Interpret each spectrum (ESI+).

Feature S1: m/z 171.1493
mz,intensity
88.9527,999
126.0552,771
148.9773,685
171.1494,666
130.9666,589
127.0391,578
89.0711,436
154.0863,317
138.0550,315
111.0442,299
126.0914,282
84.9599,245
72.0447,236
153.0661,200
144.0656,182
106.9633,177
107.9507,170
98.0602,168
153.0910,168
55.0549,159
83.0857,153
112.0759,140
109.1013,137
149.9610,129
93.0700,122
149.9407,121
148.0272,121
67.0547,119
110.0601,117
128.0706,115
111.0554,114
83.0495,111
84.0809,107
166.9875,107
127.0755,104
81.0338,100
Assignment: Tentative composition C9H19N2O+. Much of the strong signal is not assigned to this ion. Retention 510 s.

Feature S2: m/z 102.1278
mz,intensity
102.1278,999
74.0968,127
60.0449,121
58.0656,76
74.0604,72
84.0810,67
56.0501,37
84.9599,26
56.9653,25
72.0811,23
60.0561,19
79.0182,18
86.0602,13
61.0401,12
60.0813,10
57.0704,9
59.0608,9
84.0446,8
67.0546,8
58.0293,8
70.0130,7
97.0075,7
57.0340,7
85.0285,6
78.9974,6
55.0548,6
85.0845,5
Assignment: The ion is C6H16N+. A better scan would help confirm this. Retention 517 s.

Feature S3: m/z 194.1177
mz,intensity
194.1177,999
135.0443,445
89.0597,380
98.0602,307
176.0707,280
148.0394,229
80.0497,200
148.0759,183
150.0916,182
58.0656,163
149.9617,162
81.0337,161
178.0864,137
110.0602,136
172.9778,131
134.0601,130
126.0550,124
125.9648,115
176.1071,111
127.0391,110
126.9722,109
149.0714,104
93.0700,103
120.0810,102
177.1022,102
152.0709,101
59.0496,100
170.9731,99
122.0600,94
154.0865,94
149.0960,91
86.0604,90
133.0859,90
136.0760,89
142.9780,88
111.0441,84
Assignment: Likely formula C11H15NO2 ([M+H]+, ion C11H16NO2+). Retention 523 s.
Peak formulas, by exact mass: 194.1177 = C11H16NO2+ precursor; 178.0864 = C10H12NO2+; 176.1071 = C11H14NO+; 154.0865 = C8H12NO2+; 152.0709 = C8H10NO2+; 150.0916 = C9H12NO+; 149.0960 = C10H13O+; 148.0759 = C9H10NO+; 136.0760 = C8H10NO+; 135.0443 = C8H7O2+; 134.0601 = C8H8NO+; 126.0550 = C6H8NO2+; 122.0600 = C7H8NO+; 120.0810 = C8H10N+; 111.0441 = C6H7O2+; 110.0602 = C6H8NO+; 98.0602 = C5H8NO+; 93.0700 = C7H9+; 86.0604 = C4H8NO+; 81.0337 = C5H5O+; 80.0497 = C5H6N+; 59.0496 = C3H7O+; 58.0656 = C3H8N+

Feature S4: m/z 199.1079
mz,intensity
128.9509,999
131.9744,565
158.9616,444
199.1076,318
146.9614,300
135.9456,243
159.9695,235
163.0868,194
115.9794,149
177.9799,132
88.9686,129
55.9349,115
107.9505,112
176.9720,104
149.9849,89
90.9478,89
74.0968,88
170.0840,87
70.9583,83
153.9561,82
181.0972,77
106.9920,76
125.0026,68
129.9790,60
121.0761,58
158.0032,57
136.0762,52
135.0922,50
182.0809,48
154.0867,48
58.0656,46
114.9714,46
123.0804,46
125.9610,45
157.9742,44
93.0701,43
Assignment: The ion is C9H15N2O3+. This ion alone may not settle the call. Much of the strong signal is not assigned to this ion. Retention 510 s.

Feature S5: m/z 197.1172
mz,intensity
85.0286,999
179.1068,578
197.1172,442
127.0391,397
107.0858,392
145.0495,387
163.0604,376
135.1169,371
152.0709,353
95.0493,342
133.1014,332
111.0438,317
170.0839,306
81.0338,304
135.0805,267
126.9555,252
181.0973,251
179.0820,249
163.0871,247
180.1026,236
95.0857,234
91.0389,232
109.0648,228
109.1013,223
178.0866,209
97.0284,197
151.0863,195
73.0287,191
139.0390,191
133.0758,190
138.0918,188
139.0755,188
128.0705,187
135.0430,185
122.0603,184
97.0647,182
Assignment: Neutral losses: H2O to 179.1068, CH2O2 + H2O to 133.1014. By mass alone: 152.0709 C8H10NO2+, 151.0863 C8H11N2O+, 139.0755 C8H11O2+, 139.0390 C7H7O3+, 138.0918 C8H12NO+, 135.1169 C10H15+, 135.0805 C9H11O+, 133.1014 C10H13+, 128.0705 C6H10NO2+, 127.0391 C6H7O3+, 122.0603 C7H8NO+, 111.0438 C6H7O2+, 109.1013 C8H13+, 109.0648 C7H9O+, 107.0858 C8H11+, 97.0647 C6H9O+, 97.0284 C5H5O2+, 95.0857 C7H11+, 95.0493 C6H7O+, 91.0389 C3H7O3+, 85.0286 C4H5O2+, 81.0338 C5H5O+, 73.0287 C3H5O2+. Retention 527 s.

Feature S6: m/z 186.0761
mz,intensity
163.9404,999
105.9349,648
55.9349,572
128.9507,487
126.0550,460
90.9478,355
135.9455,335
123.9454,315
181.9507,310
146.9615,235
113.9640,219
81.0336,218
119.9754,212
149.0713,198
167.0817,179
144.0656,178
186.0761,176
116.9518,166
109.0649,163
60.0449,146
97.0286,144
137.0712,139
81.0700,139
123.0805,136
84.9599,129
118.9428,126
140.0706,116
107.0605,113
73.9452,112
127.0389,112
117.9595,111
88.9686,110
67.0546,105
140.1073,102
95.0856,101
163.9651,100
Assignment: Tentative composition C8H12NO4+. This ion alone may not settle the call. Much of the strong signal is not assigned to this ion. Retention 527 s.

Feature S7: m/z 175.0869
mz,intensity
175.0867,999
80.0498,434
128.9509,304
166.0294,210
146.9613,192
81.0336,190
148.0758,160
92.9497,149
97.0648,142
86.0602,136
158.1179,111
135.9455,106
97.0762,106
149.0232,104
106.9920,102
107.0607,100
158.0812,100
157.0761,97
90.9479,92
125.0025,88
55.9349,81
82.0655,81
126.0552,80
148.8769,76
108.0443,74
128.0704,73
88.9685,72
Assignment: Tentative composition C10H11N2O+. A better scan would help confirm this. Retention 510 s.

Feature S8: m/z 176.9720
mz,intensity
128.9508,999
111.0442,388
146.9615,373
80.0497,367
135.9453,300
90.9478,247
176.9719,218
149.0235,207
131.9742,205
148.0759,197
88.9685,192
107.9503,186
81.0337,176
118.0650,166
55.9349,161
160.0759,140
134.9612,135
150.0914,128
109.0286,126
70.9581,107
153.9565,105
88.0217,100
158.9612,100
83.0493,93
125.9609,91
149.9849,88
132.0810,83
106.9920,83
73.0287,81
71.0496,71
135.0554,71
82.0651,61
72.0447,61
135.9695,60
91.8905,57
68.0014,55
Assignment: Reads as iron adduct ion (FeC3H7NO4+). Retention 523 s.

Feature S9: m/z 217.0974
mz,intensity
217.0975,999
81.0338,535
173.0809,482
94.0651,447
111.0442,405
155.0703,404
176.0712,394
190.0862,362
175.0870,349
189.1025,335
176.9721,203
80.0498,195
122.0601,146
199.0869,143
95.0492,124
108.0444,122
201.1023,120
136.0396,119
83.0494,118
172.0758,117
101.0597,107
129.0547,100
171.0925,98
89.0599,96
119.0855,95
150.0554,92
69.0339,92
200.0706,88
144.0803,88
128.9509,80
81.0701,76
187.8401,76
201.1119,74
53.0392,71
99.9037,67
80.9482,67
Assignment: Neutral losses: H2O to 199.0869, HCN to 190.0862, CO to 189.1025, C2H2O to 175.0870. By mass alone: 122.0601 C7H8NO+, 119.0855 C9H11+, 111.0442 C6H7O2+, 108.0444 C6H6NO+, 101.0597 C5H9O2+, 95.0492 C6H7O+, 94.0651 C6H8N+, 89.0599 C4H9O2+, 83.0494 C5H7O+, 81.0701 C6H9+, 81.0338 C5H5O+, 80.0498 C5H6N+, 69.0339 C4H5O+, 53.0392 C4H5+. Retention 520 s.

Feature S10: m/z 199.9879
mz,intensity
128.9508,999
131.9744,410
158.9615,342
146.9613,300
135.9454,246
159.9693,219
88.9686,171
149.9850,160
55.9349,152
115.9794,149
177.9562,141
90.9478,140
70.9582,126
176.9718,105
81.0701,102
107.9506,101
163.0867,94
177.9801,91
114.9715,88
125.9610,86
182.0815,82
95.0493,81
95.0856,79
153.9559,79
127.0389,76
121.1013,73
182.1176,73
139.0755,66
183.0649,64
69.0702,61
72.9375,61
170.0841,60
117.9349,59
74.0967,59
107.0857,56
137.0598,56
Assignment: Reads as inorganic or metal-containing ion. Retention 521 s.

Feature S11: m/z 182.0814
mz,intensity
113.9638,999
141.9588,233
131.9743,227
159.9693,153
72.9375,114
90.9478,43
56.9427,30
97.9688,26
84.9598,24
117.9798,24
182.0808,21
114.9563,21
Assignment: Tentative composition C9H12NO3+. Much of the strong signal is not assigned to this ion. Retention 518 s.

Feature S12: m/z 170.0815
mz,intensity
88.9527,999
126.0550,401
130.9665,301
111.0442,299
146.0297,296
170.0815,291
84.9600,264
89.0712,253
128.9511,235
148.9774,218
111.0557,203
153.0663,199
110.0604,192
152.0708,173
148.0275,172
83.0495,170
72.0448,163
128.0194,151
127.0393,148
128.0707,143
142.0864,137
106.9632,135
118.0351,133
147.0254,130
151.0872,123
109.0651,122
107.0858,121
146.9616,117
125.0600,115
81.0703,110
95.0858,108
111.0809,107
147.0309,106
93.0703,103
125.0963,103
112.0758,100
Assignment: Likely formula C8H11NO3 ([M+H]+, ion C8H12NO3+). Much of the strong signal is not assigned to this ion. Retention 509 s.

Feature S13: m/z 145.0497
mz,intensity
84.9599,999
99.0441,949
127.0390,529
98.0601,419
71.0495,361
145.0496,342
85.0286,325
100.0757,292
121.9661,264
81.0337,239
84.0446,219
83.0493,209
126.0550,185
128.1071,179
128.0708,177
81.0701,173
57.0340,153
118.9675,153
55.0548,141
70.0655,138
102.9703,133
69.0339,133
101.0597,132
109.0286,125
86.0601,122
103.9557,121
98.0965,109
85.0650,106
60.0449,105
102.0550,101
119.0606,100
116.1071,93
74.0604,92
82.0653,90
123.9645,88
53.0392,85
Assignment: Neutral losses: H2O to 127.0390, CH2O2 to 99.0441, C2H4O2 to 85.0286, C2H2O3 to 71.0495. By mass alone: 127.0390 C6H7O3+, 101.0597 C5H9O2+, 99.0441 C5H7O2+, 85.0650 C5H9O+, 85.0286 C4H5O2+, 84.0446 C4H6NO+, 83.0493 C5H7O+, 82.0653 C5H8N+, 81.0337 C5H5O+, 71.0495 C4H7O+, 69.0339 C4H5O+, 57.0340 C3H5O+, 55.0548 C4H7+, 53.0392 C4H5+. Retention 528 s.

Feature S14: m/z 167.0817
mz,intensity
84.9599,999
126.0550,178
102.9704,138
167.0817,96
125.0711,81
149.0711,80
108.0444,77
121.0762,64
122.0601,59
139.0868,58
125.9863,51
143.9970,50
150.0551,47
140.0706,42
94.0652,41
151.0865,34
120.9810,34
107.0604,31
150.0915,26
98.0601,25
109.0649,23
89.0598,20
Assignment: Likely formula C8H10N2O2 ([M+H]+, ion C8H11N2O2+). Much of the strong signal is not assigned to this ion. Retention 526 s.

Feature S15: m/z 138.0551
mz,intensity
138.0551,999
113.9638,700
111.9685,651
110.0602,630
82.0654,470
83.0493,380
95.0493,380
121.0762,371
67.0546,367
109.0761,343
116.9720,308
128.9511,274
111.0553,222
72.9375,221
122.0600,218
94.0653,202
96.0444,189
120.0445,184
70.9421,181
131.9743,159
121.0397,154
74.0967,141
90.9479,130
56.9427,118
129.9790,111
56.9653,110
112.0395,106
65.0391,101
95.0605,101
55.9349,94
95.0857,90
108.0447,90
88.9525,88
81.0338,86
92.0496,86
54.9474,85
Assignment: Tentative composition C7H8NO2+. Retention 508 s.

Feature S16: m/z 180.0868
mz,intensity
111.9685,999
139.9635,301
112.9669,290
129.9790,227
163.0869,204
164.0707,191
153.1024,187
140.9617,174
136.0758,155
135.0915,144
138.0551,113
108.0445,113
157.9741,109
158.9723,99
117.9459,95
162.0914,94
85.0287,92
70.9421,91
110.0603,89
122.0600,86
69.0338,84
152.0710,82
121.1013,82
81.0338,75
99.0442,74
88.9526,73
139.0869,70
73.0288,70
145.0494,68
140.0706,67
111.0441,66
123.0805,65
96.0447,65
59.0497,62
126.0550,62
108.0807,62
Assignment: Likely formula C6H13NO5 ([M+H]+, ion C6H14NO5+). Much of the strong signal is not assigned to this ion. Retention 513 s.

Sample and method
MS platform: Q Exactive
Sample: method: solvent blank; run type: blank
